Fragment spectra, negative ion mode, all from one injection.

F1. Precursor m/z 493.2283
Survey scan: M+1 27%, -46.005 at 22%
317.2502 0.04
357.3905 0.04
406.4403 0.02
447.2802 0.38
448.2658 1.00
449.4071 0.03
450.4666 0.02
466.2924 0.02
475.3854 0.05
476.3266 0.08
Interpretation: Tentative composition C22H37O12-. This scan alone may not settle the call. Some main peaks are unassigned, so the spectrum may be mixed. tR 51.4 min. Energy setting: 35.

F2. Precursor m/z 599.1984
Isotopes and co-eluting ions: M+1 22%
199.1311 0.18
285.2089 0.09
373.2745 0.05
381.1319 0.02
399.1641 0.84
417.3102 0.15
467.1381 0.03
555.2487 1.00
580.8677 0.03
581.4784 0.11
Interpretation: Tentative composition C27H35O15-. This scan alone may not settle the call. Some main peaks are unassigned, so the spectrum may be mixed. tR 51.3 min. Energy setting: 35.

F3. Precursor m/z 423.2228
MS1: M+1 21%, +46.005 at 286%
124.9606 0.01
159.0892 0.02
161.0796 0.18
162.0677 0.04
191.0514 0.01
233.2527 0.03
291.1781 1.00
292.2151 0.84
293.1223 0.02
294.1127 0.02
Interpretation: Tentative composition C19H35O10-. This scan alone may not settle the call. Some main peaks are unassigned, so the spectrum may be mixed. tR 51.7 min. Energy setting: 35.

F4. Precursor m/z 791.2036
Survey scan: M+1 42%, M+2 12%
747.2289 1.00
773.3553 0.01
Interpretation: Tentative composition C36H39O20-. This scan alone may not settle the call. Some main peaks are unassigned, so the spectrum may be mixed. tR 52.5 min. Energy setting: 35.

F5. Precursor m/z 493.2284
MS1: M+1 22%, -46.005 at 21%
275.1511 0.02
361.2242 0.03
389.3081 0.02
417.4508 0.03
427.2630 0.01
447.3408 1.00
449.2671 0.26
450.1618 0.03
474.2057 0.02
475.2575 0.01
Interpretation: Ion formula C22H37O12-; adduct and structure open. This ion alone may not settle the call. Some main peaks are unassigned, so the spectrum may be mixed. tR 51.7 min. Energy setting: 35.

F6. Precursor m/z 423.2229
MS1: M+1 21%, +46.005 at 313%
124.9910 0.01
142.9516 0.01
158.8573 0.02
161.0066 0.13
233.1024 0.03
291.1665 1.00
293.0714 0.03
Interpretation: Tentative composition C19H35O10-. This scan alone may not settle the call. tR 51.6 min. Energy setting: 35.

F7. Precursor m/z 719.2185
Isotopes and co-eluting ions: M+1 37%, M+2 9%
269.1028 0.30 (C13H17O6-)
431.2080 0.01
449.3823 0.07
545.2545 1.00
563.2155 0.35 (C28H35O12-)
599.2957 0.02
701.4972 0.02
Interpretation: Tentative composition C34H39O17-. This scan alone may not settle the call. tR 51.9 min. Energy setting: 35.

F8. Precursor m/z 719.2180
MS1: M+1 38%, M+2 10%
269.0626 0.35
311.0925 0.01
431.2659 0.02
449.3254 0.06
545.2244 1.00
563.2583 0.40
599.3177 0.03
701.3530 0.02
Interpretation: Tentative composition C34H39O17-. This scan alone may not settle the call. tR 52.0 min. Energy setting: 35.

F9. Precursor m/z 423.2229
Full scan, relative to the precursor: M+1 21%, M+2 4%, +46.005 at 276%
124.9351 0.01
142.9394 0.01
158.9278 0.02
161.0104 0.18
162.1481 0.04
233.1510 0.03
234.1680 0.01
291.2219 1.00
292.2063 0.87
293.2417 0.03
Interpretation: Ion formula C19H35O10-; adduct and structure open. This scan alone may not settle the call. tR 51.8 min. Energy setting: 35.

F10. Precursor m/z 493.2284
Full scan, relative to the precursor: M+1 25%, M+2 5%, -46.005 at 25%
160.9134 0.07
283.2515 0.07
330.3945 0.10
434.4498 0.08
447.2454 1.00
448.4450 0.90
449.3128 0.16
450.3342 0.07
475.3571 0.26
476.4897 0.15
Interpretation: Tentative composition C22H37O12-. This scan alone may not settle the call. Some main peaks are unassigned, so the spectrum may be mixed. tR 51.4 min. Energy setting: 35.

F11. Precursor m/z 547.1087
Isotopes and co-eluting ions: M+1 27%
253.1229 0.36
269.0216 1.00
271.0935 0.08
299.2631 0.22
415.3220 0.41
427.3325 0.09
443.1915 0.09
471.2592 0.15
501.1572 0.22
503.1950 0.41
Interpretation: Ion formula C25H23O14-; adduct and structure open. This scan alone may not settle the call. Some main peaks are unassigned, so the spectrum may be mixed. tR 51.2 min. Energy setting: 35.

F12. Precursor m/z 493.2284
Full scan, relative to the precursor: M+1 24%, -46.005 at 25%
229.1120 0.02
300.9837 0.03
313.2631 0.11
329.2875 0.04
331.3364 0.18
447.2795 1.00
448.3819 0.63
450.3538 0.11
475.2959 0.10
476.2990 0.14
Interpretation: Tentative composition C22H37O12-. This scan alone may not settle the call. Some main peaks are unassigned, so the spectrum may be mixed. tR 52.9 min. Energy setting: 35.

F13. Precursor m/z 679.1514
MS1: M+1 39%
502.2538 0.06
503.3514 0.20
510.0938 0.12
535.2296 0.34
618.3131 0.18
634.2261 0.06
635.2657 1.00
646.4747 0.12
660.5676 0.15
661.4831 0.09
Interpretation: Tentative composition C30H31O18-. Some main peaks are unassigned, so the spectrum may be mixed. tR 53.0 min. Energy setting: 35.

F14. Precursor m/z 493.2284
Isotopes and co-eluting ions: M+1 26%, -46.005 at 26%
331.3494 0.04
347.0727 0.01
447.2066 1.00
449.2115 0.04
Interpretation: Ion formula C22H37O12-; adduct and structure open. This scan alone may not settle the call. Some main peaks are unassigned, so the spectrum may be mixed. tR 52.8 min. Energy setting: 35.

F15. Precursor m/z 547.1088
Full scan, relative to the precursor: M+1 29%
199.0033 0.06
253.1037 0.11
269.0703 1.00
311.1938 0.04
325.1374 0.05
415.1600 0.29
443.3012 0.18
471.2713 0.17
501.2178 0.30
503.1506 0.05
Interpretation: Ion formula C25H23O14-; adduct and structure open. This scan alone may not settle the call. Some main peaks are unassigned, so the spectrum may be mixed. tR 51.3 min. Energy setting: 35.

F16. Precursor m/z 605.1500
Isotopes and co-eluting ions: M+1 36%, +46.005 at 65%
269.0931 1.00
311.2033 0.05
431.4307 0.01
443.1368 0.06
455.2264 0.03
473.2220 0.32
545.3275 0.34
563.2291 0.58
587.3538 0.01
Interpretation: Tentative composition C28H29O15-. This scan alone may not settle the call. Some main peaks are unassigned, so the spectrum may be mixed. tR 52.9 min. Energy setting: 35.

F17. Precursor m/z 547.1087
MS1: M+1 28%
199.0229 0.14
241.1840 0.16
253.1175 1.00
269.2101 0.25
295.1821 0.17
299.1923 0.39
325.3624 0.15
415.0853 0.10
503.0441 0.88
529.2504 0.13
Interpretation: Ion formula C25H23O14-; adduct and structure open. This scan alone may not settle the call. Some main peaks are unassigned, so the spectrum may be mixed. tR 51.2 min. Energy setting: 35.

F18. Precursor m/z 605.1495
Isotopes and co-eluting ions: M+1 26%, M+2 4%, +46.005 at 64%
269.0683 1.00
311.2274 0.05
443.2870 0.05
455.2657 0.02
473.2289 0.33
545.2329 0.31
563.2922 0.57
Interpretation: Tentative composition C28H29O15-. This scan alone may not settle the call. Some main peaks are unassigned, so the spectrum may be mixed. tR 52.8 min. Energy setting: 35.

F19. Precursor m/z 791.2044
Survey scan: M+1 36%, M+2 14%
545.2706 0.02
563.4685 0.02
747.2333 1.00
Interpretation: Tentative composition C36H39O20-. This scan alone may not settle the call. Some main peaks are unassigned, so the spectrum may be mixed. tR 52.3 min. Energy setting: 35.

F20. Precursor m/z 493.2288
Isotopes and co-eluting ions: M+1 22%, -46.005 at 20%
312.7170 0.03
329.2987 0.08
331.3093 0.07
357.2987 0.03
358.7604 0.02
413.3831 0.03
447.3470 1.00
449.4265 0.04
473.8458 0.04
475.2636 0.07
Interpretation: Tentative composition C22H37O12-. This scan alone may not settle the call. Some main peaks are unassigned, so the spectrum may be mixed. tR 53.0 min. Energy setting: 35.

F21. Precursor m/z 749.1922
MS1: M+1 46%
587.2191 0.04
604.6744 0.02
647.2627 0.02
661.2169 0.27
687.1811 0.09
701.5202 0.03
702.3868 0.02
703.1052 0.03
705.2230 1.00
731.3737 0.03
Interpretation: Ranked ion formulas (unconfirmed): C45H31F2N2O5S-, score 0.17. tR 51.6 min. Energy setting: 35.

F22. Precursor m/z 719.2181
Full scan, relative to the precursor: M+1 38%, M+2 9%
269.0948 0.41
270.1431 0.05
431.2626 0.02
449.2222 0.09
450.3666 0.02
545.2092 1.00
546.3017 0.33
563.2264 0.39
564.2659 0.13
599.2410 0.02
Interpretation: Tentative composition C34H39O17-. This scan alone may not settle the call. tR 52.1 min. Energy setting: 35.

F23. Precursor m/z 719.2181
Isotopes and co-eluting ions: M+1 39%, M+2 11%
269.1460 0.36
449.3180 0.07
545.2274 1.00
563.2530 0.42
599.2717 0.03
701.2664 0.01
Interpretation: Tentative composition C34H39O17-. This scan alone may not settle the call. tR 52.1 min. Energy setting: 35.

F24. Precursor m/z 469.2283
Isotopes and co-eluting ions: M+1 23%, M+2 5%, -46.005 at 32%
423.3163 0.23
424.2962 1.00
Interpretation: Tentative composition C20H37O12-. This ion alone may not settle the call. Some main peaks are unassigned, so the spectrum may be mixed. tR 51.6 min. Energy setting: 35.

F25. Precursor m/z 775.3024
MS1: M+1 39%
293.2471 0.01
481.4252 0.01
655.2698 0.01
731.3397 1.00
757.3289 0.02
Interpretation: Tentative composition C35H51O19-. Some main peaks are unassigned, so the spectrum may be mixed. tR 53.1 min. Energy setting: 35.

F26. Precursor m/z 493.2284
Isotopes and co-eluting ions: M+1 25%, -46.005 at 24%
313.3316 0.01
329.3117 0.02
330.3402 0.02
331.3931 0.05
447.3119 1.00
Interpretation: Tentative composition C22H37O12-. This ion alone may not settle the call. Some main peaks are unassigned, so the spectrum may be mixed. tR 52.9 min. Energy setting: 35.

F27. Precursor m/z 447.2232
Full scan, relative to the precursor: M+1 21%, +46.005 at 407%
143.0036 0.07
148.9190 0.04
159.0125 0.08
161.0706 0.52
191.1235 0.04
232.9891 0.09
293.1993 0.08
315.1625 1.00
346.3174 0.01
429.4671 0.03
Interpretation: Tentative composition C21H35O10-. This ion alone may not settle the call. tR 51.4 min. Energy setting: 35.

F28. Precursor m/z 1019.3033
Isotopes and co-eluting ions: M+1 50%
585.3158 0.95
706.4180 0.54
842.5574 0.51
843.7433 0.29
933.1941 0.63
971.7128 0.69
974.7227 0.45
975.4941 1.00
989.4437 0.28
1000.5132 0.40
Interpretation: Tentative composition C47H55O25-. Some main peaks are unassigned, so the spectrum may be mixed. tR 53.1 min. Energy setting: 35.

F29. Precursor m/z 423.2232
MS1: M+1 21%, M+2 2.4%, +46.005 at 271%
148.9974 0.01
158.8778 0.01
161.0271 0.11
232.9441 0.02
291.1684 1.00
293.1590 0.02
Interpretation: Tentative composition C19H35O10-. This ion alone may not settle the call. tR 52.0 min. Energy setting: 35.

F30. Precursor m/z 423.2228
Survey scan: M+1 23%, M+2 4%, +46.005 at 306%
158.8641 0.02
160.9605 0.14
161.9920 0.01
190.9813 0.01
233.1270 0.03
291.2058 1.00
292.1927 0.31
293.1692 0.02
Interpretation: Tentative composition C19H35O10-. This scan alone may not settle the call. Some main peaks are unassigned, so the spectrum may be mixed. tR 51.7 min. Energy setting: 35.

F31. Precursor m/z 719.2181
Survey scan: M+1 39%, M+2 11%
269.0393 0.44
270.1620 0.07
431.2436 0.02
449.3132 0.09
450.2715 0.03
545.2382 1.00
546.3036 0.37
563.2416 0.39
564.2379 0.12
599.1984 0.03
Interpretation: Tentative composition C34H39O17-. This scan alone may not settle the call. tR 52.1 min. Energy setting: 35.

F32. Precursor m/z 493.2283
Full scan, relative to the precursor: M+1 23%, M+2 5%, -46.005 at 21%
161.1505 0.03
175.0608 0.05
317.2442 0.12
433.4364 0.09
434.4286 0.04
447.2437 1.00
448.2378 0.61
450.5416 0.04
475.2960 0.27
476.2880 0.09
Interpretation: Tentative composition C22H37O12-. This scan alone may not settle the call. Some main peaks are unassigned, so the spectrum may be mixed. tR 51.5 min. Energy setting: 35.

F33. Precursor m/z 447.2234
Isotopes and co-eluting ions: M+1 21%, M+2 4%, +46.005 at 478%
130.9403 0.03
142.9728 0.03
149.0268 0.04
159.0085 0.04
161.0012 0.58
191.0080 0.03
233.1633 0.09
279.3514 0.06
293.1627 0.04
315.1446 1.00 (C15H23O7-)
Interpretation: Tentative composition C21H35O10-. This ion alone may not settle the call. tR 51.5 min. Energy setting: 35.

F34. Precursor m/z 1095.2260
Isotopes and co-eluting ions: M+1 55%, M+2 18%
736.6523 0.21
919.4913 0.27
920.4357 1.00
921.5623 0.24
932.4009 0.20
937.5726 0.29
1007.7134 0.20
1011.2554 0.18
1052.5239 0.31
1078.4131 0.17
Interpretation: Tentative composition C50H47O28-. Some main peaks are unassigned, so the spectrum may be mixed. tR 51.1 min. Energy setting: 35.

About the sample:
Listed for the study as a whole: Petroselinum crispum, blank sample
Mass spectrometer: LTQ-FT (Thermo Fisher Scientific)
Sample metadata: tissue: shoot; treatment: cultivation shelf grown; cultivar: Paramount
Data set: LC-MS analysis of parsley
Repository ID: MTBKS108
